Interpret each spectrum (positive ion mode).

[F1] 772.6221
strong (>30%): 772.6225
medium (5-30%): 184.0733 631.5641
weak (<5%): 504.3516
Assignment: C44H87NO7P+; most likely C44H86NO7P as [M+H]+. No structure assigned. Likely class: Glycerophospholipids. Eluted at 451 s.
Annotated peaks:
- 184.0733: C5H15NO4P+
- 631.5641: C41H75O4+
- 772.6225: C44H87NO7P+ (precursor)

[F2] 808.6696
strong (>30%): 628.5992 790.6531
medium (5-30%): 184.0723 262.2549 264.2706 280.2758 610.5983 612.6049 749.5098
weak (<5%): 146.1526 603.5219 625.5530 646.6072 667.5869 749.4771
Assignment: Tentatively the lipid HexCer 42:3;O2 (C48H89NO8, [M+H]+). Eluted at 451 s.
Annotated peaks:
- 184.0723: C9H12O4+•
- 262.2549: C18H32N+
- 264.2706: C18H34N+
- 790.6531: C48H88NO7+

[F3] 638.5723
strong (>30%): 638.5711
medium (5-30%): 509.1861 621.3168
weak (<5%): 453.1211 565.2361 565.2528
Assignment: Composition C39H76NO5+; not identified further. This scan alone may not settle the call. Eluted at 453 s.

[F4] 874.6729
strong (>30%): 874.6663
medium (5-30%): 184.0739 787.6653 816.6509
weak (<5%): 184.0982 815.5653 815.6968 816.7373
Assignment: Tentative composition C52H93NO7P+. Eluted at 456 s.

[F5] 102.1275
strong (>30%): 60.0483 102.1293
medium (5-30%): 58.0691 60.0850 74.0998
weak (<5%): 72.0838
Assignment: Tentative composition C6H16N+. Eluted at 467 s.

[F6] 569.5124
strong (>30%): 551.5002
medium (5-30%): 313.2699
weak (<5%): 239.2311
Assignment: Tentative composition C35H69O5+. Another ion of the same compound would help confirm this. Eluted at 473 s.

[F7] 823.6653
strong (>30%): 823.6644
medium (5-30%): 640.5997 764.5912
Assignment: [M+Na]+ of SM 41:1;O2, C46H93N2O6P. Eluted at 474 s.
Annotated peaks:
- 764.5912: C43H84NNaO6P+
- 823.6644: C46H93N2NaO6P+ (precursor)

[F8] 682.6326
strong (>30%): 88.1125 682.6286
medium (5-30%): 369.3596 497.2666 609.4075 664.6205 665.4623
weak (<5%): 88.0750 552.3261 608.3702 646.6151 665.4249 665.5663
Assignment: Low-mass fragments fit 88.1125 C5H14N+, 88.0750 C4H10NO+. No formula scored well. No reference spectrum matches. Eluted at 479 s.

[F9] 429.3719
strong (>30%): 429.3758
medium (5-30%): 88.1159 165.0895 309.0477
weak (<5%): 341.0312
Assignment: Composition C29H49O2+; not identified further. This scan alone may not settle the call. Eluted at 480 s.

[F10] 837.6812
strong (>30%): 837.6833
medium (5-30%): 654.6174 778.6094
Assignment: [M+Na]+ of SM 42:1;O2, C47H95N2O6P. Eluted at 489 s.
Annotated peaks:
- 778.6094: C44H86NNaO6P+
- 837.6833: C47H95N2NaO6P+ (precursor)

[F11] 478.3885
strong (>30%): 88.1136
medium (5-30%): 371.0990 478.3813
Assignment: Tentative composition C29H52NO4+. This scan alone may not settle the call. Some main peaks are unassigned, so the spectrum may be mixed. Eluted at 496 s.

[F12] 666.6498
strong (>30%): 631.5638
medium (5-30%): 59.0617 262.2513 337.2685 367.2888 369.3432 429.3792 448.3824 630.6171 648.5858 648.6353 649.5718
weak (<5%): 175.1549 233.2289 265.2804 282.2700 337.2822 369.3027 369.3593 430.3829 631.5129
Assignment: Likely inorganic or metal-containing ion. This scan alone may not settle the call. Eluted at 497 s.

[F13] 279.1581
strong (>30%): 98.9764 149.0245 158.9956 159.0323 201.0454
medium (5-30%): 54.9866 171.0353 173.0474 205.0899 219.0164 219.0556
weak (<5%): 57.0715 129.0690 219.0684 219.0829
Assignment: Likely calcium adduct ion: CaC10H27N2O4+. Eluted at 501 s.

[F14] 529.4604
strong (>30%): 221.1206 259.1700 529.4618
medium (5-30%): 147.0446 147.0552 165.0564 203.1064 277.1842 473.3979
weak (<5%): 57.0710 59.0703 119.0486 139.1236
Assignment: Tentatively CCCCCCCCCCCCCCCCCCOC(=O)C=Cc1cc(C(C)(C)C)c(O)c(C(C)(C)C)c1 or a related isomer (C35H60O3, [M+H]+). Eluted at 501 s.
Ranked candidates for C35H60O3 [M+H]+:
- CCCCCCCCCCCCCCCCCCOC(=O)C=Cc1cc(C(C)(C)C)c(O)c(C(C)(C)C)c1: 0.67
- other: 0.33
Annotated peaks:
- 119.0486: C8H7O+
- 147.0446: C9H7O2+
- 203.1064: C13H15O2+
- 259.1700: C17H23O2+
- 473.3979: C31H53O3+
- 529.4618: C35H61O3+ (precursor)

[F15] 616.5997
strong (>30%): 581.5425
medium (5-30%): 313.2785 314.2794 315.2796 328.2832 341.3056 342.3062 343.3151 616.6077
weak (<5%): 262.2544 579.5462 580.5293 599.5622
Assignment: Tentative composition C41H78NO2+. Another ion of the same compound would help confirm this. Some main peaks are unassigned, so the spectrum may be mixed. Eluted at 501 s.

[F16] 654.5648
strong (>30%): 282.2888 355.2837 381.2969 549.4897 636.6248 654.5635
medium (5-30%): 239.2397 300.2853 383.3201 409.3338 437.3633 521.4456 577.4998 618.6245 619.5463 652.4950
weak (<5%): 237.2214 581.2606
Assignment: Composition C39H76NO6+; not identified further. This scan alone may not settle the call. Eluted at 505 s.

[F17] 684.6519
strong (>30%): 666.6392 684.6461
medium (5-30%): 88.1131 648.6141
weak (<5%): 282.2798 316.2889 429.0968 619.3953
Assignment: Tentatively the lipid Cer 42:0;O4 (C42H85NO5, [M+H]+). This scan alone may not settle the call. Eluted at 505 s.
Annotated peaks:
- 88.1131: C5H14N+
- 282.2798: C18H36NO+
- 666.6392: C42H84NO4+
- 684.6461: C42H86NO5+ (precursor)

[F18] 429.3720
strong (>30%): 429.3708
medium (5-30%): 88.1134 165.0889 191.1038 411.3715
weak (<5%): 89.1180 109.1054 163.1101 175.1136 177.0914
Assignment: Composition C29H49O2+; not identified further. Eluted at 506 s.

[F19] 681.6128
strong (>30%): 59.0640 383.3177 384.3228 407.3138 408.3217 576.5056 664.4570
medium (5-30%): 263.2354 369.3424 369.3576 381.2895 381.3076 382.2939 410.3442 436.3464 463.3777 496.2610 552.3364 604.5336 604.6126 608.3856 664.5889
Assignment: Composition C41H81N2O5+; not identified further. Another ion of the same compound would help confirm this. Eluted at 507 s.

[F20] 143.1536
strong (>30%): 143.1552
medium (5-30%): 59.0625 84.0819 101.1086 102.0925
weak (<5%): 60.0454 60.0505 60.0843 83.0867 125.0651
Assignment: Tentative composition C8H19N2+. Another ion of the same compound would help confirm this. Eluted at 508 s.

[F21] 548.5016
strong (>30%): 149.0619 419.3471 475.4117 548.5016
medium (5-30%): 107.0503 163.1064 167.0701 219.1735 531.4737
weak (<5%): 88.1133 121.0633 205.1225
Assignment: Tentative composition C35H66NO3+. This scan alone may not settle the call. Eluted at 509 s.

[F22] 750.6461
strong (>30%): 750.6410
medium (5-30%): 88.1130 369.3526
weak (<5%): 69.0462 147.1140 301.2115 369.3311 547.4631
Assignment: Low-mass fragments fit 88.1130 C5H14N+. Ranked ion formulas (unconfirmed): C41H89N3O6P+, score 0.18. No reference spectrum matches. Eluted at 510 s.

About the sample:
Run type: pooled QC
Method: positive ion mode
Title: Metabolomics Workbench ST000675 - GNPS - Effects of rosiglitazone treatment on lipid composition
Tags: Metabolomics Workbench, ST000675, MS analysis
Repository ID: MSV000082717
